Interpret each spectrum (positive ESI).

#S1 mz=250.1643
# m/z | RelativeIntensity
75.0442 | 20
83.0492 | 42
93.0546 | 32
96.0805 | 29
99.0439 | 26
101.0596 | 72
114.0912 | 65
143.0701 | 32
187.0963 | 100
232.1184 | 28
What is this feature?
Main product ions: 187.0963 C9H15O4+, 114.0912 C6H12NO+, 101.0596 C5H9O2+, 96.0805 C6H10N+, 93.0546 C3H9O3+, 83.0492 C5H7O+. Ion formula probably C11H24NO5+. It comes off at 68 s.
Candidates for C11H20O5 [M+NH4]+, with the chance of each: CC1CCC2(O1)OC(CCO)CC(O)C2O, p=10%; 6-O-(4-hydroxybutyl) 1-O-methyl hexanedioate, COC(=O)CCCCC(=O)OCCCCO, p=4%; 2-[2-[2-(2-prop-2-ynoxyethoxy)ethoxy]ethoxy]ethanol, C#CCOCCOCCOCCOCCO, p=3%; none of these, p=83%

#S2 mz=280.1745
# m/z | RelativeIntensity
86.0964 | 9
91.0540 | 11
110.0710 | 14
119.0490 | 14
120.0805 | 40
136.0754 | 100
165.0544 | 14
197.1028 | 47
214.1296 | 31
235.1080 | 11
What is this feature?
Ion formula probably C12H26NO6+. This scan alone may not settle the call. It comes off at 42 s.

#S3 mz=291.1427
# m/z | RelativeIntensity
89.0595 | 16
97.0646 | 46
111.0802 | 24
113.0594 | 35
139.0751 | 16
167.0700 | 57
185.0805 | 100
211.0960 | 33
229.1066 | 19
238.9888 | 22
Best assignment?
Precursor loses C6H12O6 to 111.0802. By mass alone: 113.0594 C6H9O2+, 111.0802 C7H11O+, 97.0646 C6H9O+, 89.0595 C4H9O2+. Often a marker: 89.0595 (polyethylene glycol unit); isomers are possible. Candidate ion formulas, none certain: C13H23O7+ (82% of fragment height). If right, neutral C13H22O7, [M+H]+. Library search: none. It comes off at 113 s.

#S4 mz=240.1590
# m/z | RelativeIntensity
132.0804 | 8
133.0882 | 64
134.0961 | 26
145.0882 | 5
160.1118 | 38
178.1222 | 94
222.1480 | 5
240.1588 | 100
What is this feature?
Peaks explained: 178.1222 C11H16NO+, 160.1118 C11H14N+. [M+H]+ of C13H21NO3, probably 2-[N-[2-(2-hydroxyethoxy)ethyl]-3-methylanilino]ethanol, Cc1cccc(N(CCO)CCOCCO)c1. It comes off at 95 s.
Candidates for C13H21NO3 [M+H]+, with the chance of each: 2-[N-[2-(2-hydroxyethoxy)ethyl]-3-methylanilino]ethanol, Cc1cccc(N(CCO)CCOCCO)c1, p=72%; 2-[N-[2-(2-hydroxyethoxy)ethyl]-4-methylanilino]ethanol, Cc1ccc(N(CCO)CCOCCO)cc1, p=6%; none of these, p=22%

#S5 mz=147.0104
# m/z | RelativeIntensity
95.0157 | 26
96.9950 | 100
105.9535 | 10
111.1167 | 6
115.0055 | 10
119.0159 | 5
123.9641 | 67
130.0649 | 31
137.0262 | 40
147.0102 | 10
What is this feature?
Formula: undetermined. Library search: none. It comes off at 110 s.

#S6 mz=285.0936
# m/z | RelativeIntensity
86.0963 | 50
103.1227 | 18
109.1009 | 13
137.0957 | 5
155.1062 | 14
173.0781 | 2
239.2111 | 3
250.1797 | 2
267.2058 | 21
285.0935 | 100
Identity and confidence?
By mass alone: 155.1062 C9H15O2+. Formula: undetermined. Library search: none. It comes off at 90 s.

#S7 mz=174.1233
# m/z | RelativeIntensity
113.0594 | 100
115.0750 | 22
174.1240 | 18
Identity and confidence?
Ion C7H16N3O2+, likely [M+H]+ of C7H15N3O2; structure open. It comes off at 35 s.

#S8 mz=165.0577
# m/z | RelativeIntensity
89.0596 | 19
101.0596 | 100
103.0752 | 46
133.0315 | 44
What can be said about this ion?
Precursor loses CH4O to 133.0315. Candidate ion formulas, none certain: C6H13O3S+ (91% of fragment height). If right, neutral C6H12O3S, [M+H]+. Under C6H13O3S+: main product ions: 133.0315 C5H9O2S+, 103.0752 C5H11O2+, 101.0596 C5H9O2+. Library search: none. It comes off at 40 s.

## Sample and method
Sample origin: Homo sapiens
Acquired on: Q Exactive
Method: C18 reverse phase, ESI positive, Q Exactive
Material: tooth powder
Clinical group: no disease reported
Extract: methanol-water (1:1)
Study: phase2 1000 teeth
Tags: Teeth, Stains
Repository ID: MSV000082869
